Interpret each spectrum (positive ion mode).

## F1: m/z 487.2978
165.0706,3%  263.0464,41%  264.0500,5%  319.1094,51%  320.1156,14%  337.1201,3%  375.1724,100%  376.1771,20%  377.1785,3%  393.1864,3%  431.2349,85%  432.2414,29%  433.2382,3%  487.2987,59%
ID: Tentatively CC(C)(C)c1cc2c(c(C(C)(C)C)c1)OP(=O)(O)Oc1c(cc(C(C)(C)C)cc1C(C)(C)C)C2 (C29H43O4P, [M+H]+). Likely class: Organic phosphoric acids and derivatives. (p = 0.56). Retention time: 582 s.
Candidates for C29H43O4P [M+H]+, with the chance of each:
CC(C)(C)c1cc2c(c(C(C)(C)C)c1)OP(=O)(O)Oc1c(cc(C(C)(C)C)cc1C(C)(C)C)C2, p=56%
COP1(=O)Oc2c(cc(C(C)(C)C)cc2C(C)(C)C)-c2cc(C(C)(C)C)cc(C(C)(C)C)c2O1, p=3%
CC(C)(C)c1cc(C(C)(C)C)c2cc1Cc1cc(c(C(C)(C)C)cc1C(C)(C)C)OP(=O)(O)O2, p=3%
other, p=38%
Peak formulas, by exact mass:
m/z 263.0464 C13H12O4P+
m/z 319.1094 C17H20O4P+
m/z 375.1724 C21H28O4P+
m/z 431.2349 C25H36O4P+ loss of C4H8
m/z 432.2414 C25H37O4P+•
m/z 487.2987 precursor

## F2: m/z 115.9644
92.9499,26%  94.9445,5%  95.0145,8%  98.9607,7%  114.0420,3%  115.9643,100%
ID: Reads as inorganic or metal-containing ion. (p = 0.65). Retention time: 583 s.

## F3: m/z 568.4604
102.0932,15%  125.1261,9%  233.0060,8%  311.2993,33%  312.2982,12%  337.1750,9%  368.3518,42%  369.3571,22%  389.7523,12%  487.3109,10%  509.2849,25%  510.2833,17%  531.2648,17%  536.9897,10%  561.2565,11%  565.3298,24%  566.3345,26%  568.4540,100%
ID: Best ion formula, uncertain: C33H62NO6+. A better scan would help confirm this. Much of the strong signal is not assigned to this ion. Retention time: 585 s.

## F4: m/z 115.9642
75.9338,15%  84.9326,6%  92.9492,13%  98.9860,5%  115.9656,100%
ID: Reads as inorganic or metal-containing ion. (p = 0.65). Retention time: 587 s.

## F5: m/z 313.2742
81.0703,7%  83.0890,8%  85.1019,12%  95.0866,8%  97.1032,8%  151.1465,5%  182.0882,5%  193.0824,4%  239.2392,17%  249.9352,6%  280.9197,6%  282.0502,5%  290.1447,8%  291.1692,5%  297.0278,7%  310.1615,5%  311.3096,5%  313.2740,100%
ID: Best ion formula, uncertain: C19H37O3+. Retention time: 588 s.

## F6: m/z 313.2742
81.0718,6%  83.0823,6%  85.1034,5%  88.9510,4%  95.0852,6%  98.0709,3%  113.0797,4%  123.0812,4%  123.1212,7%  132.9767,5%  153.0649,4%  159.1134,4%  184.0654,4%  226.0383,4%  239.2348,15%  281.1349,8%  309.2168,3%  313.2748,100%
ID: Best ion formula, uncertain: C19H37O3+. Retention time: 589 s.

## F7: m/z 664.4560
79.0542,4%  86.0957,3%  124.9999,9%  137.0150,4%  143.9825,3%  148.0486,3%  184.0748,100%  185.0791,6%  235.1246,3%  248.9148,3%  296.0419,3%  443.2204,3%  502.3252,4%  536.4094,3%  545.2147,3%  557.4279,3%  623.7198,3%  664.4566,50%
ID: Best ion formula, uncertain: C34H67NO9P+. (p = 0.81). Retention time: 592 s.
Peak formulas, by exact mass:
m/z 124.9999 C2H6O4P+
m/z 184.0748 C12H10NO+

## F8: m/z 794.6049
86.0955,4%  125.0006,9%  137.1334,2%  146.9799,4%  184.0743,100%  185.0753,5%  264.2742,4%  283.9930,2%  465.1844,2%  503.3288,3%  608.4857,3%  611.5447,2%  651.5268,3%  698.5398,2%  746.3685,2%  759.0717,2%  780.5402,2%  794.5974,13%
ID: Probably PC O-38:5, C46H84NO7P, as [M+H]+. (p = 0.81). Retention time: 593 s.
Peak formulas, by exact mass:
m/z 125.0006 C2H6O4P+
m/z 184.0743 C5H15NO4P+
m/z 794.5974 precursor

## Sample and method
Organism or sample type: Homo sapiens
Mass spectrometer: maXis 4G
Preparation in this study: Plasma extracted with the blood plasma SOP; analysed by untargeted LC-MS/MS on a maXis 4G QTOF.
Material: blood plasma
Clinical group: healthy
Data set: Nobel twin study blood plasma
